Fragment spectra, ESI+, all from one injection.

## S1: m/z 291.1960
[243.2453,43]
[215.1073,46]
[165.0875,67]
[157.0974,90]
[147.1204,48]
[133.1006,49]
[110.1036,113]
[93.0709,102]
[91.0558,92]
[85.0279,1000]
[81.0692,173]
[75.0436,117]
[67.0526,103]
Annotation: Ion formula probably C18H27O3+. A better scan would help confirm this. Estimated probability 0.82. tR 3.0 min.
Peak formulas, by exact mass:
- 133.1006: C10H13+
- 85.0279: C4H5O2+
- 81.0692: C6H9+
- 75.0436: C3H7O2+

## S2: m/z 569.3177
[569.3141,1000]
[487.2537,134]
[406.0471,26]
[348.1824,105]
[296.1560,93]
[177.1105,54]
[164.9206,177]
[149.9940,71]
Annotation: Ion formula C24H50NaO13+; adduct and structure open. This ion alone may not settle the call. tR 0.7 min.

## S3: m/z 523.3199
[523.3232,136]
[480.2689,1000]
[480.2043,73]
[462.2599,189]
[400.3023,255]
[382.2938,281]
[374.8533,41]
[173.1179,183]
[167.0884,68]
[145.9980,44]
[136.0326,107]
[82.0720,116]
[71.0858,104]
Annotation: Precursor loses C2H8NO4P to 382.2938. Low-mass fragments fit 173.1179 C9H17O3+, 71.0858 C5H11+. tR 3.0 min.

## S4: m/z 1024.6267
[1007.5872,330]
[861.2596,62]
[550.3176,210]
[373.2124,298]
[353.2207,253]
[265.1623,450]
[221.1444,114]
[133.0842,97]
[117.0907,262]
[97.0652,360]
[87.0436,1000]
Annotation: Precursor loses NH3 to 1007.5872. Low-mass fragments fit 97.0652 C6H9O+, 87.0436 C4H7O2+. tR 3.0 min.

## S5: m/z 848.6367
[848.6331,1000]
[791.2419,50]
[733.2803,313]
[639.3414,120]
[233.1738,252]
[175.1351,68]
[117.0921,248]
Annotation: Ion formula probably C42H90NO15+. A better scan would help confirm this. tR 3.0 min.

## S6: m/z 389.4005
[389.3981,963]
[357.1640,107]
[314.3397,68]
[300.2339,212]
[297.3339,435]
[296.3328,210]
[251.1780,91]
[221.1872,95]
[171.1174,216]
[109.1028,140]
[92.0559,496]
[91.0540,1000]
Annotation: Ion formula C27H50N+; adduct and structure open. The selected precursor is its M+1 isotope peak. tR 3.0 min.

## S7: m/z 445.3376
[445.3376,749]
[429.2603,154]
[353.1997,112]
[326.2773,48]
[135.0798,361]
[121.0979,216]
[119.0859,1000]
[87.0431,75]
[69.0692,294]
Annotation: Low-mass fragments fit 119.0859 C9H11+, 87.0431 C4H7O2+, 69.0692 C5H9+. tR 2.9 min.

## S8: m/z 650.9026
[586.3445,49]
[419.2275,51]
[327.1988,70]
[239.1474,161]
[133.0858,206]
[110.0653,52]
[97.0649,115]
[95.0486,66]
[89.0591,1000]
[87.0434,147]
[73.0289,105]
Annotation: Low-mass fragments fit 89.0591 C4H9O2+, 87.0434 C4H7O2+, 73.0289 C3H5O2+. tR 0.8 min.

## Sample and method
MS platform: 6560 Q-TOF LC/MS
Study design: Untargeted LC-HRMS lipidomics platform applied to zebrafish liver tissue.
Run type: pooled QC
Study: Lipidomics of zebrafish liver tissues
Repository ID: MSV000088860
